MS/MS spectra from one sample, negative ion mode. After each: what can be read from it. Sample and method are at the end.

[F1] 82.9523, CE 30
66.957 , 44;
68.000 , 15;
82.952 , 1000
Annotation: Likely inorganic or metal-containing ion. A better scan would help confirm this. The spectrum may be mixed. Retention 10.2 min.

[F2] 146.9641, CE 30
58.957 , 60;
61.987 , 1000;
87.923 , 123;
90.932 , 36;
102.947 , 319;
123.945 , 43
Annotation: Likely inorganic or metal-containing ion. The spectrum may be mixed. Retention 10.2 min.

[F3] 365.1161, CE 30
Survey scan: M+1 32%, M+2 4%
114.036 , 268;
117.033 , 112;
132.011 , 106;
137.070 , 143 [C7H9N2O-];
149.059 , 328 [C9H9O2-];
158.026 , 85 [C6H8NO2S-];
169.096 , 1000 [C8H13N2O2- loss of C9H8O3S];
170.100 , 81;
174.054 , 165 [C10H8NO2- loss of C7H13NO3S];
211.123 , 98 [C14H15N2- loss of C3H6O5S];
250.053 , 89 [C12H12NO3S- loss of C5H9NO2];
255.112 , 452 [C15H15N2O2- loss of C2H6O3S];
287.139 , 815 [C16H19N2O3- loss of CH2O2S];
288.143 , 130
Annotation: [M-H]- of C17H22N2O5S; best candidate, uncertain: COC(=O)C(NC(=O)Cc1ccccc1)C1NC(C(=O)O)C(C)(C)S1. Retention 10.3 min.
Candidates for C17H22N2O5S [M-H]-, with the chance of each: COC(=O)C(NC(=O)Cc1ccccc1)C1NC(C(=O)O)C(C)(C)S1 (52%) | COC(=O)C(=CNC(C(=O)O)C(C)(C)S)NC(=O)Cc1ccccc1 (6%) | other (42%)

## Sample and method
Species: Homo sapiens
Sample metadata: material: colorectal cancer cells; treatment: nicotinamide 10 mM for 6 h, then pyruvate deprivation; genotype: SIRT3 knockdown (shSIRT3); strain: RKO; method: negative mode, HSS T3 reversed phase; time: 72 h pyruvate deprivation
Dataset: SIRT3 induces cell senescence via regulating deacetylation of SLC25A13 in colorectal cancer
